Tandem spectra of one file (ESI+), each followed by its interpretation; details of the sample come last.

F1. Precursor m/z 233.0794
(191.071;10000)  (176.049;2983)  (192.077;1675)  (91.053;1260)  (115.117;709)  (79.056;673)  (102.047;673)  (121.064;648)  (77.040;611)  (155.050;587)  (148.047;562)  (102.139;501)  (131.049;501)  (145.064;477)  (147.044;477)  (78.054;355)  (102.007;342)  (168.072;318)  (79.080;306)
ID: The ion is C13H13O4+. This scan alone may not settle the call. tR 9.3 min.

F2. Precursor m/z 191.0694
(176.047;10000)[C10H8O3+•]  (191.070;6636)[C11H11O3+ precursor]  (102.047;4233)[C8H6+•]  (91.054;4050)[C7H7+]  (163.076;3918)[C10H11O2+ (loss of CO)]  (173.060;3735)  (147.043;3030)[C9H7O2+ (loss of C2H4O)]  (145.064;2954)[C10H9O+ (loss of CH2O2)]  (115.055;2888)[C9H7+ (loss of C2H4O3)]  (131.050;2225)  (107.049;2172)[C7H7O+ (loss of C4H4O2)]  (77.038;1976)[C6H5+]  (117.072;1781)  (155.060;1683)  (105.045;1639)  (127.055;1606)  (162.063;1477)  (126.044;1183)  (174.064;1053)  (147.081;1042)  (156.063;1042)  (130.042;1031)[C9H6O+•]  (95.047;977)  (105.033;966)[C7H5O+ (loss of C4H6O2)]  (135.044;869)[C8H7O2+ (loss of C3H4O)]  (107.066;739)  (134.034;651)  (149.056;630)
ID: Likely formula C11H10O3 ([M+H]+, ion C11H11O3+). This scan alone may not settle the call. tR 9.3 min.

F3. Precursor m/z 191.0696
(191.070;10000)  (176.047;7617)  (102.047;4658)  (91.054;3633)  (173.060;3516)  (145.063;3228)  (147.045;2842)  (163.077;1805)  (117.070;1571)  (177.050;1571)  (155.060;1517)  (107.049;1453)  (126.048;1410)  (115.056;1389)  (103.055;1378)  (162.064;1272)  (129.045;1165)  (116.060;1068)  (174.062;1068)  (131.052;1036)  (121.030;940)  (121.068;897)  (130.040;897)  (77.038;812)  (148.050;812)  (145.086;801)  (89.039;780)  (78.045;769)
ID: The ion is C11H11O3+. This scan alone may not settle the call. tR 9.3 min.

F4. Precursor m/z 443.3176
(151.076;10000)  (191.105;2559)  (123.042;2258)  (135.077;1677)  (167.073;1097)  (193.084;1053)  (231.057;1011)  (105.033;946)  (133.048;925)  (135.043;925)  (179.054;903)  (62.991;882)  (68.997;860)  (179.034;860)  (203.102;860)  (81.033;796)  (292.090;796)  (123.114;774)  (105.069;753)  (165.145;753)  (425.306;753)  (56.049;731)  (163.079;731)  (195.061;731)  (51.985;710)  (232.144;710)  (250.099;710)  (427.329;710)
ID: By mass alone: 105.069 C8H9+, 81.033 C5H5O+, 56.049 C3H6N+. tR 9.4 min.

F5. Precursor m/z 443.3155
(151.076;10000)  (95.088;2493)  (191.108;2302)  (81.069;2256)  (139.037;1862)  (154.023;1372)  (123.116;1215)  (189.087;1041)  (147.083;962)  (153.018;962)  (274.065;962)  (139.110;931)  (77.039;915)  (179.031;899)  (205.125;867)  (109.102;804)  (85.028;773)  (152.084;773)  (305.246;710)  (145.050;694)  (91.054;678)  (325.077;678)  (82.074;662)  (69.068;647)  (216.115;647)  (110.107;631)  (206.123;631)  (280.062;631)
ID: Best ion formula, uncertain: C28H43O4+. This scan alone may not settle the call. tR 9.4 min.

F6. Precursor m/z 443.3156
(151.075;10000)[C9H11O2+]  (153.017;2949)[C7H5O4+]  (191.109;2627)  (205.120;2466)  (203.107;1267)[C13H15O2+]  (390.230;1175)  (155.106;1152)[C9H15O2+]  (177.055;1152)[C10H9O3+]  (69.070;1129)[C5H9+]  (123.119;1129)  (95.047;1106)  (84.103;1083)  (135.080;1083)[C9H11O+]  (305.241;1083)  (85.063;1060)  (147.044;1037)[C9H7O2+]  (437.154;1037)  (152.081;991)  (153.043;991)  (151.107;922)  (177.093;922)  (87.045;898)  (206.078;876)  (137.058;853)  (188.080;853)  (137.131;806)[C10H17+]  (105.068;784)  (133.932;784)
ID: Best ion formula, uncertain: C28H43O4+. This scan alone may not settle the call. tR 9.4 min.
Chance of each structure for C28H42O4 [M+H]+: CC(=CCCC1(C)CCc2c(C)c(O)cc(C)c2O1)CCC=C(C)CCCC(C)C(=O)O 0.11; CC(C)=CC(O)C(O)C(C)=CCCC(C)=CCCC1(C)CCc2cc(O)c(C)c(C)c2O1 0.08; not listed 0.81

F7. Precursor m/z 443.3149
(151.076;10000)[C9H11O2+]  (191.107;5591)[C12H15O2+]  (109.102;1909)  (153.020;1870)  (140.046;1614)[C7H8O3+•]  (123.046;1555)  (154.025;1536)[C7H6O4+•]  (123.080;1456)[C8H11O+]  (69.071;1359)  (79.054;1318)[C6H7+]  (152.077;1299)  (123.117;1240)[C9H15+]  (95.089;1063)  (331.049;1063)  (72.044;1043)  (394.251;1024)  (165.127;984)[C11H17O+]  (105.068;964)  (253.048;964)  (177.130;925)  (272.063;925)  (139.074;886)[C8H11O2+]  (189.090;886)[C12H13O2+]  (107.084;866)  (179.038;827)  (155.107;807)  (153.091;748)[C9H13O2+]  (178.096;748)
ID: Best ion formula, uncertain: C28H43O4+. Class: Prenol lipids. tR 9.5 min.
Chance of each structure for C28H42O4 [M+H]+: CC(=CCCC1(C)CCc2c(C)c(O)cc(C)c2O1)CCC=C(C)CCCC(C)C(=O)O 0.10; not listed 0.90

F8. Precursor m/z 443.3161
(151.075;10000)[C9H11O2+]  (191.105;2930)[C12H15O2+]  (177.091;2283)[C11H13O2+]  (123.041;2028)  (123.116;1993)[C9H15+]  (153.019;1891)  (152.078;1874)  (135.083;1788)  (123.078;1346)  (154.019;1295)  (425.310;1278)  (153.077;1005)  (205.117;1005)  (127.078;903)  (163.074;852)[C10H11O2+]  (195.036;852)  (149.096;835)[C10H13O+]  (231.136;818)  (141.134;767)  (109.101;750)[C8H13+]  (209.134;732)  (297.974;732)  (125.021;715)  (107.018;698)  (183.140;698)  (81.078;665)  (139.036;665)  (111.042;648)
ID: Best ion formula, uncertain: C28H43O4+. This scan alone may not settle the call. tR 9.5 min.
Chance of each structure for C28H42O4 [M+H]+: CC(=CCCC1(C)CCc2c(C)c(O)cc(C)c2O1)CCC=C(C)CCCC(C)C(=O)O 0.22; CC(C)=CC(O)C(O)C(C)=CCCC(C)=CCCC1(C)CCc2cc(O)c(C)c(C)c2O1 0.06; COc1cc(C)c(O)c(CC=C(C)CC(O)C=C(C)CCCC(C)C(=O)CC=C(C)C)c1 0.03; not listed 0.69

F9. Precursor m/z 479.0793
(303.050;10000)[C15H11O7+]  (317.064;3489)[C16H13O7+]  (121.101;2426)[C9H13+]  (151.074;2017)  (205.084;1444)  (141.018;1389)[C6H5O4+]  (152.079;1362)  (191.105;1307)  (137.023;1199)[C7H5O3+]  (364.146;1199)  (69.033;1117)[C4H5O+]  (113.021;1117)  (93.072;1090)  (191.037;1035)  (259.173;981)  (286.042;981)  (136.122;954)  (169.122;954)  (244.030;954)  (284.067;954)  (212.152;927)  (229.042;927)  (326.079;845)  (479.086;845)[C21H19O13+ precursor]  (397.154;817)  (85.029;790)  (445.332;763)  (351.089;735)
ID: [M+H]+ of C21H18O13; probably Quercetin-3-O-glucuronide, O=C(O)C1OC(Oc2c(-c3ccc(O)c(O)c3)oc3cc(O)cc(O)c3c2=O)C(O)C(O)C1O or a near isomer. Class: Flavonoids. tR 9.5 min.
Chance of each structure for C21H18O13 [M+H]+: Quercetin-3-O-glucuronide, O=C(O)C1OC(Oc2c(-c3ccc(O)c(O)c3)oc3cc(O)cc(O)c3c2=O)C(O)C(O)C1O 0.26; not listed 0.74

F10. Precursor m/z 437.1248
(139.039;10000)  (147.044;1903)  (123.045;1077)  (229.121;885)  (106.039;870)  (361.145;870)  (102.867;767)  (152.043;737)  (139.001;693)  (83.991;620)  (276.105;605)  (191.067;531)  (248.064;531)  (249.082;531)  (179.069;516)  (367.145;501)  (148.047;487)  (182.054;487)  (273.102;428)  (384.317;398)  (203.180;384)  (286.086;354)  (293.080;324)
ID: By mass alone: 139.039 C7H7O3+, 106.039 C5H4N3+. tR 9.5 min.

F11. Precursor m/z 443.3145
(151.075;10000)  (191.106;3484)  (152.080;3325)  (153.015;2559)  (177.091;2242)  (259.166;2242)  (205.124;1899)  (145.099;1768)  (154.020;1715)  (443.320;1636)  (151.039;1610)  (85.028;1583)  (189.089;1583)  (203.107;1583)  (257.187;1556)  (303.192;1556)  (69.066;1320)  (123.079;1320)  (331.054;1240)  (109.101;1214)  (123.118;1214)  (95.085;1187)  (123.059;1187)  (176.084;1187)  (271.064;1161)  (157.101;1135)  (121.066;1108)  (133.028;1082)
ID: Best ion formula, uncertain: C28H43O4+. tR 9.5 min.

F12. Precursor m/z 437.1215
(139.038;10000)[C7H7O3+]  (147.044;3015)[C9H7O2+]  (123.042;1813)  (161.058;1030)[C10H9O2+]  (140.042;1011)  (231.026;897)  (139.063;801)  (243.140;801)  (273.071;801)  (209.076;725)  (91.059;706)  (107.051;687)  (83.047;668)  (124.044;630)  (308.065;630)  (204.977;592)  (299.118;553)  (153.019;515)[C7H5O4+]  (287.060;496)  (223.976;477)  (236.099;477)  (322.086;477)  (155.107;401)
ID: Likely formula C24H20O8 ([M+H]+, ion C24H21O8+). This scan alone may not settle the call. tR 9.5 min.

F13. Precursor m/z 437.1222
(139.039;10000)[C7H7O3+]  (124.050;1422)  (123.045;1361)  (147.042;994)  (140.042;872)  (304.004;856)  (307.092;856)  (68.997;811)[C3HO2+]  (159.063;811)  (119.049;765)[C8H7O+]  (166.060;718)  (119.085;566)[C9H11+]  (241.091;551)  (105.037;504)  (84.046;489)  (195.078;489)  (216.062;459)  (296.061;443)  (215.100;428)  (287.155;428)  (140.917;398)  (237.099;321)
ID: Best ion formula, uncertain: C24H21O8+. tR 9.5 min.

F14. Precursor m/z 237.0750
(177.054;10000)[C10H9O3+ (loss of C2H4O2)]  (178.057;1781)  (121.064;1532)[C8H9O+]  (91.054;1514)[C7H7+]  (103.053;1342)[C8H7+]  (93.069;1207)[C7H9+]  (105.071;1149)  (107.050;1016)  (185.142;977)  (237.076;900)[C12H13O5+ precursor]  (205.055;862)  (54.014;824)  (77.037;824)  (106.040;804)  (121.029;728)  (105.043;709)  (79.054;690)[C6H7+]  (133.099;690)  (149.060;651)  (81.033;613)[C5H5O+]  (159.048;594)  (82.036;517)  (168.075;517)  (109.030;479)
ID: Likely formula C12H12O5 ([M+H]+, ion C12H13O5+). This scan alone may not settle the call. tR 9.6 min.

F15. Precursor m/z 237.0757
(177.054;10000)[C10H9O3+ (loss of C2H4O2)]  (105.045;2339)  (178.055;1940)  (135.044;1857)[C8H7O2+]  (103.052;1637)  (77.037;1376)[C6H5+]  (121.065;1031)[C8H9O+]  (102.050;825)  (55.017;784)[C3H3O+]  (158.106;715)  (163.042;715)  (77.053;701)  (149.060;688)[C9H9O2+ (loss of C3H4O3)]  (95.047;619)  (205.047;605)  (119.086;591)[C9H11+]  (83.047;578)  (123.079;578)  (131.053;564)  (57.034;495)[C3H5O+]  (67.052;495)  (52.920;468)  (161.052;468)  (192.070;454)  (115.052;426)  (122.029;426)  (127.115;371)  (177.078;371)
ID: Likely formula C12H12O5 ([M+H]+, ion C12H13O5+). This scan alone may not settle the call. tR 9.6 min.

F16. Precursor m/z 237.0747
(177.054;10000)[C10H9O3+ (loss of C2H4O2)]  (77.038;2375)[C6H5+]  (135.044;1472)[C8H7O2+]  (107.050;1383)  (121.064;1329)[C8H9O+]  (121.027;1259)  (105.044;1241)  (103.053;1223)[C8H7+]  (205.047;1205)  (127.114;975)  (205.073;886)  (206.094;851)  (106.047;833)  (122.067;833)  (101.058;815)[C5H9O2+]  (163.037;815)  (178.059;798)  (69.033;780)[C4H5O+]  (221.156;780)  (91.051;762)  (151.038;762)[C8H7O3+ (loss of C4H6O2)]  (99.080;709)  (193.087;709)  (141.090;692)  (55.024;674)  (65.040;674)  (79.058;674)  (119.047;656)
ID: Likely formula C12H12O5 ([M+H]+, ion C12H13O5+). This scan alone may not settle the call. tR 9.6 min.

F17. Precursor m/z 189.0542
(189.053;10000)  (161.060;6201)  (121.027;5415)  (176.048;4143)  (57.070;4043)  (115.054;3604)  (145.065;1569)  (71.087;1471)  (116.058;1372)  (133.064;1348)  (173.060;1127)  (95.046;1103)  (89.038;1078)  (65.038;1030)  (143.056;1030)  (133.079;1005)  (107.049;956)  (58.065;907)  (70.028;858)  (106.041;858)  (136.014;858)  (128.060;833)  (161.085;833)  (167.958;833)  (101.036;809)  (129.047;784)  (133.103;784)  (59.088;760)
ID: Best ion formula, uncertain: C11H9O3+. tR 9.6 min.

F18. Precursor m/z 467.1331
(139.039;10000)[C7H7O3+]  (177.054;2153)[C10H9O3+]  (123.043;1720)[C7H7O2+]  (140.043;1167)  (117.035;1137)  (145.030;1107)  (273.074;694)[C15H13O5+]  (315.081;594)  (109.099;583)  (227.066;523)  (165.053;503)  (149.065;443)  (151.037;443)  (177.020;443)  (124.046;403)  (450.133;392)  (111.080;372)  (139.004;372)  (179.059;372)  (138.929;302)
ID: Best ion formula, uncertain: C25H23O9+. This scan alone may not settle the call. tR 9.8 min.

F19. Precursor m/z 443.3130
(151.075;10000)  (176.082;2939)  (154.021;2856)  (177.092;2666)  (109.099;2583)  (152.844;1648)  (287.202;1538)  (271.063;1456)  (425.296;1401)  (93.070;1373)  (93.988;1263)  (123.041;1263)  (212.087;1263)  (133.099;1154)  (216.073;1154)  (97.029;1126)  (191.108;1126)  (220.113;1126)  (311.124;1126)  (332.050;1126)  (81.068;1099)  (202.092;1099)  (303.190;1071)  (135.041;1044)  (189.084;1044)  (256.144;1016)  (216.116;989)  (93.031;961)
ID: Best ion formula, uncertain: C28H43O4+. Much of the strong signal is not assigned to this ion. tR 9.8 min.

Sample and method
Sample origin: Nepenthes x ventrata
Acquired on: Bruker Daltonics maXis series
Preparation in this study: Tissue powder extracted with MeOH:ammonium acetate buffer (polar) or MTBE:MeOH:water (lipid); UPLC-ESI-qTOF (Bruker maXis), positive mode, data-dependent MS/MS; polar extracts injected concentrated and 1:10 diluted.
Material: leaf blade
Extract: polar (methanol buffer)
Treatment: untreated (no prey)
Method: concentrated injection, positive mode
Time: 72 h
Study: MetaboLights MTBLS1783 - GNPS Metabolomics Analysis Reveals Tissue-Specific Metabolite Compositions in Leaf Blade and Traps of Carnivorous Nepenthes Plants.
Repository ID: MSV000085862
